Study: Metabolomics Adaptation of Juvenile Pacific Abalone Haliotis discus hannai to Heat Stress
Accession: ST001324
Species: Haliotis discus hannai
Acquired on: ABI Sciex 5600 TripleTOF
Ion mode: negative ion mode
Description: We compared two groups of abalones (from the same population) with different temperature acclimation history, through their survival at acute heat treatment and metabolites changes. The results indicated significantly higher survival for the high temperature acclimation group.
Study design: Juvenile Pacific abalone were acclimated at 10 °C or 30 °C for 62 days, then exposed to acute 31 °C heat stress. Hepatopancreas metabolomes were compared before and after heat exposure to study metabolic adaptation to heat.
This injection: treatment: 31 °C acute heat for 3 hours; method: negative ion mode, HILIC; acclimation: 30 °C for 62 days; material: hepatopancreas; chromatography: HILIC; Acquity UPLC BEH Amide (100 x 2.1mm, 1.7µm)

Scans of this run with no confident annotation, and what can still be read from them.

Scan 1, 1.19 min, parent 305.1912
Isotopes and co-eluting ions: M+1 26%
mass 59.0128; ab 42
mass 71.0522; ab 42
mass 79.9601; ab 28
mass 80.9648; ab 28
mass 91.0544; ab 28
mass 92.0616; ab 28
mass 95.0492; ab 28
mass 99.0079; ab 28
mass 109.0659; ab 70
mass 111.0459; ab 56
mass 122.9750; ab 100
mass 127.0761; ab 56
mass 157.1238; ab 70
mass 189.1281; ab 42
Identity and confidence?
Small ions: 71.0522 C4H7O-, 59.0128 C2H3O2-. Formula: undetermined. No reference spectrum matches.

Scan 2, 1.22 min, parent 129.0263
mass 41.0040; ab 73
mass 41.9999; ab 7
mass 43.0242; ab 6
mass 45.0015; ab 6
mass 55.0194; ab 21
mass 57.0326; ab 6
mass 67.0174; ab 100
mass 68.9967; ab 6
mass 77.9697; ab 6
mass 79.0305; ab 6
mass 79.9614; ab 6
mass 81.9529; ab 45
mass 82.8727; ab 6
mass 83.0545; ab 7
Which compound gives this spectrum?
Small ions: 55.0194 C3H3O-. Formula: undetermined. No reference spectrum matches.

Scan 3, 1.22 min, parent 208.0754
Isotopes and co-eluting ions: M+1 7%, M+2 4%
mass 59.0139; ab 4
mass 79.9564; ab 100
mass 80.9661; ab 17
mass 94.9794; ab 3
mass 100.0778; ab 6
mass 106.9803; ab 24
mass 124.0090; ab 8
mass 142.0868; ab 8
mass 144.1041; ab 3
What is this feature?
Tentative formulas, best first: C6H14N3O3S- 0.21. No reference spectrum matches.

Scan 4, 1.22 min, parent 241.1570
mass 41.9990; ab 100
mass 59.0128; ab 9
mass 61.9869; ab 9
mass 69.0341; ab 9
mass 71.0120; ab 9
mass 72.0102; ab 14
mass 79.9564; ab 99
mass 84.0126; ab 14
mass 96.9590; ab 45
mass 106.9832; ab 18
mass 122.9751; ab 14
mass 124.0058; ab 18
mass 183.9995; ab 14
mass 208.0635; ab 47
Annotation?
Small ions: 72.0102 C2H2NO2-, 59.0128 C2H3O2-. Formula: undetermined. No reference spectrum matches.

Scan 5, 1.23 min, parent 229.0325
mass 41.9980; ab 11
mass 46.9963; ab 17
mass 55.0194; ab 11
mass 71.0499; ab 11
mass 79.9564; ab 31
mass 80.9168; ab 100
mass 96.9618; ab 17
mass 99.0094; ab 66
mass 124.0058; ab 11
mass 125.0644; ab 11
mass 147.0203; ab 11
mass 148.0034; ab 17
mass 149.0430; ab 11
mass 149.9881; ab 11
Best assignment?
Small ions: 55.0194 C3H3O-. Formula: undetermined. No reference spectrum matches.

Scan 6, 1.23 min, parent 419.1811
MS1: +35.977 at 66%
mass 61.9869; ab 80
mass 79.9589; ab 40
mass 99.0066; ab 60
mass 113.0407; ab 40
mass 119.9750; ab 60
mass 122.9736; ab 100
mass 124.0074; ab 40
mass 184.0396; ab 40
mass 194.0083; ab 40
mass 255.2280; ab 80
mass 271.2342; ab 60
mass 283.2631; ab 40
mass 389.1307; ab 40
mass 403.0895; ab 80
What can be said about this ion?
Small ions: 113.0407 C9H5-. Formula: undetermined. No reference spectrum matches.

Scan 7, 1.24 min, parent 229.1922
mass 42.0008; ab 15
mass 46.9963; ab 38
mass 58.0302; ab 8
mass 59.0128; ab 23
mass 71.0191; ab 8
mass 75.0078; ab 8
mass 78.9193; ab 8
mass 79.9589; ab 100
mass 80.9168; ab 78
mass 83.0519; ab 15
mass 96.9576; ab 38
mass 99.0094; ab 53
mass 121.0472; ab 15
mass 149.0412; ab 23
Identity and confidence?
Small ions: 59.0128 C2H3O2-, 58.0302 C2H4NO-. Formula: undetermined. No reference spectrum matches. The spectrum may be mixed.

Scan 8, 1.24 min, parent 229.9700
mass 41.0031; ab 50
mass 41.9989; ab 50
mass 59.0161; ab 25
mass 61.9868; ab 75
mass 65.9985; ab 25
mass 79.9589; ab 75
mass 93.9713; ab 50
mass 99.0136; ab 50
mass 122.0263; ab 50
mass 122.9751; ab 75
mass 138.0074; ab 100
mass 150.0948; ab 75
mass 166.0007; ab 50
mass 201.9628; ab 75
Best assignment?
Formula: undetermined. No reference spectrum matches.

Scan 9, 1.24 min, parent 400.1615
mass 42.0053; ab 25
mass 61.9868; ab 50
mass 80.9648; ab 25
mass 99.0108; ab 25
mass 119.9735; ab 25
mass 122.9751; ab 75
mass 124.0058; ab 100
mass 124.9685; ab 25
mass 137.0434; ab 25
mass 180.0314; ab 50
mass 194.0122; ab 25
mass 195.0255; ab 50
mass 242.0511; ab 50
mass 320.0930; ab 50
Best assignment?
Small ions: 99.0108 C4H3O3-. Formula: undetermined. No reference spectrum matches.

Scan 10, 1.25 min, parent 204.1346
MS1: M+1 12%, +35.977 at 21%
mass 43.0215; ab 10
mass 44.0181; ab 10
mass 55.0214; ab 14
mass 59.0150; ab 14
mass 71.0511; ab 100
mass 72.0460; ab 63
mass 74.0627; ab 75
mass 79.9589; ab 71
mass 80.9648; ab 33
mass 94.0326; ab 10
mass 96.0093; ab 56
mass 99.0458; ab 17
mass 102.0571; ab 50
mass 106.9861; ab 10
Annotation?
Small ions: 102.0571 C4H8NO2-, 72.0460 C3H6NO-, 59.0150 C2H3O2-. Formula: undetermined. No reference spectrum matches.

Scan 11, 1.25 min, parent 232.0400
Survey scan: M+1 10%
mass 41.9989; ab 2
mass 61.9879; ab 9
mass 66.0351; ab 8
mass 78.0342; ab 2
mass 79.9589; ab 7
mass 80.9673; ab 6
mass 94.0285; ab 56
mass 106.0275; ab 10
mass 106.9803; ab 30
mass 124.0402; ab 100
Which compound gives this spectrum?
Tentative formulas, best first: C7H10N3O4S- 0.40. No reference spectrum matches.

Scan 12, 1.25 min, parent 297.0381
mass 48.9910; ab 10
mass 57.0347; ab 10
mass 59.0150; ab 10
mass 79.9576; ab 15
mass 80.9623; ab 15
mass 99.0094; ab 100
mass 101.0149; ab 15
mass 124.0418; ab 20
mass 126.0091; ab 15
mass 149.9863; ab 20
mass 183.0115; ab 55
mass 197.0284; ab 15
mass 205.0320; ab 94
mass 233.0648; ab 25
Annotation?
Small ions: 59.0150 C2H3O2-, 57.0347 C3H5O-. Formula: undetermined. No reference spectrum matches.

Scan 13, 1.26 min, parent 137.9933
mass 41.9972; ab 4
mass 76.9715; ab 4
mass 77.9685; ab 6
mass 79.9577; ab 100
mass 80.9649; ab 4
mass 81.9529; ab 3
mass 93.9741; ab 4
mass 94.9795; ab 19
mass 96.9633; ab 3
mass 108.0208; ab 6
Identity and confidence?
Likely inorganic or metal-containing ion.

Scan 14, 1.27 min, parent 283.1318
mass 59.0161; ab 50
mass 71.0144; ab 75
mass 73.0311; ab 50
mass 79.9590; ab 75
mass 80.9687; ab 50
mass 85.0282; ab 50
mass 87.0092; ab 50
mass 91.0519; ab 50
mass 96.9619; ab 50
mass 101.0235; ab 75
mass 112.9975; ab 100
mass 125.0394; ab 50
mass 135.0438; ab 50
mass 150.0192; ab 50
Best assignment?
Small ions: 87.0092 C3H3O3-, 73.0311 C3H5O2-, 71.0144 C3H3O2-. Formula: undetermined. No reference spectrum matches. The spectrum may be mixed.

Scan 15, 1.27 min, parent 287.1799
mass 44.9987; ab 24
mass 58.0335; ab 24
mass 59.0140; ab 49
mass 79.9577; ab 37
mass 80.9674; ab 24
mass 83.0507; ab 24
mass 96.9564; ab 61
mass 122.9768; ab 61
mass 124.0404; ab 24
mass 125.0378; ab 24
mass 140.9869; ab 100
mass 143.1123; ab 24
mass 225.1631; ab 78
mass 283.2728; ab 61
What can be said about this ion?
Small ions: 59.0140 C2H3O2-. Formula: undetermined. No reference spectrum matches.

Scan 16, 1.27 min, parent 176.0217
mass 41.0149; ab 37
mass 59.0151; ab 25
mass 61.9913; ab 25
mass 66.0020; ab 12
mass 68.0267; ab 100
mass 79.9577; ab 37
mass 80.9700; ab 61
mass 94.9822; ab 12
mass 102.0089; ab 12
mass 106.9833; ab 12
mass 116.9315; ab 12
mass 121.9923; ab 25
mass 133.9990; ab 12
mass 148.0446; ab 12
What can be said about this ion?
Mass differences fit 3 H2O to 121.9923. Small ions: 59.0151 C2H3O2-. Formula: undetermined. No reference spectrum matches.

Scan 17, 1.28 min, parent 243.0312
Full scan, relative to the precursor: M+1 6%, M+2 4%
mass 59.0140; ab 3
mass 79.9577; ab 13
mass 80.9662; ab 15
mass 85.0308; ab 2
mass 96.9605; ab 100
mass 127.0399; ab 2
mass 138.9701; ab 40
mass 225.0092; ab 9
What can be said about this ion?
Likely inorganic or metal-containing ion.

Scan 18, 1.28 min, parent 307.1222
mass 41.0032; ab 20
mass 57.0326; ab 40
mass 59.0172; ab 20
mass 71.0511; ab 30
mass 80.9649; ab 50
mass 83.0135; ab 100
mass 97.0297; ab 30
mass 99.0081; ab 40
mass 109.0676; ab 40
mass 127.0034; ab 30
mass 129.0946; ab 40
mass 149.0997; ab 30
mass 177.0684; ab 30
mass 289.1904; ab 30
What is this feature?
Small ions: 129.0946 C7H13O2-, 41.0032 C2HO-. Formula: undetermined. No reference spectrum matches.

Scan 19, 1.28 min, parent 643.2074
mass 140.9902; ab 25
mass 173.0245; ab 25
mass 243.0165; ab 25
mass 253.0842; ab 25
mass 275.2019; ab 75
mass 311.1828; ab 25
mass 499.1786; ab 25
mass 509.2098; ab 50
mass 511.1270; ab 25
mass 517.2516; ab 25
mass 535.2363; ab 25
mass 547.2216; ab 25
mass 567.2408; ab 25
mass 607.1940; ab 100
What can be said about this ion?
Mass differences fit 2 H2O to 607.1940. Formula: undetermined. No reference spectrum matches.

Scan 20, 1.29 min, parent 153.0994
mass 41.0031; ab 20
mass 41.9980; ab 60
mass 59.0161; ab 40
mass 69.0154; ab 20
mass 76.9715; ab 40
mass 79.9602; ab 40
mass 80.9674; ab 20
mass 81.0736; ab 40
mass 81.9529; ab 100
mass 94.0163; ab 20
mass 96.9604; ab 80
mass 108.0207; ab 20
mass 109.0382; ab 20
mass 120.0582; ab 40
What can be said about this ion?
Formula: undetermined. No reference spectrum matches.

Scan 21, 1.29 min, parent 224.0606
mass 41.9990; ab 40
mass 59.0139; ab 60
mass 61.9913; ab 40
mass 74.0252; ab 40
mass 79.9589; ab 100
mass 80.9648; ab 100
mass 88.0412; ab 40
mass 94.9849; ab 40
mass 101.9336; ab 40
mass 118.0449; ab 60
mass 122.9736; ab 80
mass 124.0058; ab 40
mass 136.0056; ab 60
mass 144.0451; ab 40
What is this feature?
Small ions: 88.0412 C3H6NO2-, 74.0252 C2H4NO2-, 59.0139 C2H3O2-. Possible markers: 74.0252 (glycinate). Formula: undetermined. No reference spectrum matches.

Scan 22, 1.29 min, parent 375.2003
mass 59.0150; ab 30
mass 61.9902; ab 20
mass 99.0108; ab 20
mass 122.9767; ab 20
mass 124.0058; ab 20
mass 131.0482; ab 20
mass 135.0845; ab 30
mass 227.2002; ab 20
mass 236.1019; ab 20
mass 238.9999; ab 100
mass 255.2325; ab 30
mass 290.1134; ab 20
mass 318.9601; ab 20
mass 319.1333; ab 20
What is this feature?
Small ions: 99.0108 C4H3O3-, 59.0150 C2H3O2-. Formula: undetermined. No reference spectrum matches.

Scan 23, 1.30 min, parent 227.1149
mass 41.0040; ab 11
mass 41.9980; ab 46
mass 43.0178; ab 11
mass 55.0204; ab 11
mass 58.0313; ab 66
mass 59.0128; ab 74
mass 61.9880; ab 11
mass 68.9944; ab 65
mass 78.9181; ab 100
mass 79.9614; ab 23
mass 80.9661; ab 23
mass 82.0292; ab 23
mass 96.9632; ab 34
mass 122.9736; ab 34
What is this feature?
Small ions: 58.0313 C2H4NO-, 55.0204 C3H3O-, 43.0178 C2H3O-. Formula: undetermined. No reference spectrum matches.

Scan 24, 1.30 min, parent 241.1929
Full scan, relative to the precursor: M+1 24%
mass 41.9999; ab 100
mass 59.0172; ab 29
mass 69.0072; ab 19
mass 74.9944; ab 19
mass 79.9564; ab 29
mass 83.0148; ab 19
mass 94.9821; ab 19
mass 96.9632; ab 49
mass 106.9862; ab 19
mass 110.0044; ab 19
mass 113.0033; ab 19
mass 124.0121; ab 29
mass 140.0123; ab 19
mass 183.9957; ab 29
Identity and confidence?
Small ions: 83.0148 C4H3O2-. Formula: undetermined. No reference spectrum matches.

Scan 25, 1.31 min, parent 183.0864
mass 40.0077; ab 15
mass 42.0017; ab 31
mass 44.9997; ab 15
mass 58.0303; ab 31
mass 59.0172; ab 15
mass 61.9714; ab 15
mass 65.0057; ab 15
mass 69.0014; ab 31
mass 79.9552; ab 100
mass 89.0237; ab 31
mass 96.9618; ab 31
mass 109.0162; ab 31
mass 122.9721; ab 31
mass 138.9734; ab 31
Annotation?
Small ions: 58.0303 C2H4NO-. Formula: undetermined. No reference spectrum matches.

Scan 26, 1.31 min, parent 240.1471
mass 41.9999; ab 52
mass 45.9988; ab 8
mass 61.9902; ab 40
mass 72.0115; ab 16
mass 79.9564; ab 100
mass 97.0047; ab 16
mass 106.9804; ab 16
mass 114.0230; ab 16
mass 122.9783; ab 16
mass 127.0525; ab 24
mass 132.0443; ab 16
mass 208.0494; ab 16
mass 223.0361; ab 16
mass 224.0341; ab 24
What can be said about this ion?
Formula: undetermined. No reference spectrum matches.

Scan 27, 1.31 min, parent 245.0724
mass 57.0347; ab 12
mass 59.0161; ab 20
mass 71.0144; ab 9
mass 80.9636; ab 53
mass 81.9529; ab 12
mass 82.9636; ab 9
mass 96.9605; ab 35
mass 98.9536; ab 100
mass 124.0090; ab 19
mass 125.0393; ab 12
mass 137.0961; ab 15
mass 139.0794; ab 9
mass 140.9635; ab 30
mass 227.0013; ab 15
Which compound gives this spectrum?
Small ions: 71.0144 C3H3O2-, 57.0347 C3H5O-. Formula: undetermined. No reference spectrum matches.

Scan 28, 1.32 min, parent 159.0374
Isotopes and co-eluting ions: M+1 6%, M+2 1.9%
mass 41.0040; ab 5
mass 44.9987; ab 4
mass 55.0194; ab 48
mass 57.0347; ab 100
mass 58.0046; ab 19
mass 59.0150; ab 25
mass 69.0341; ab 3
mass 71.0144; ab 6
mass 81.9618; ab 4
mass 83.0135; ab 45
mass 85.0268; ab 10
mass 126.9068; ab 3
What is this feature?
Formula: undetermined. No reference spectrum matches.

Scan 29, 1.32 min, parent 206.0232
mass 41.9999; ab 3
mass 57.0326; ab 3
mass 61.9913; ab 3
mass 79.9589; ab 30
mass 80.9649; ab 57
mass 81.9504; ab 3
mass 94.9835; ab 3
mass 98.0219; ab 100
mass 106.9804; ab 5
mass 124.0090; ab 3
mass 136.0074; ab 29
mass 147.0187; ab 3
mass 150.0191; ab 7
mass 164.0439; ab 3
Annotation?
Tentative formulas, best first: C5H8N3O4S- 0.41. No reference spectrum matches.
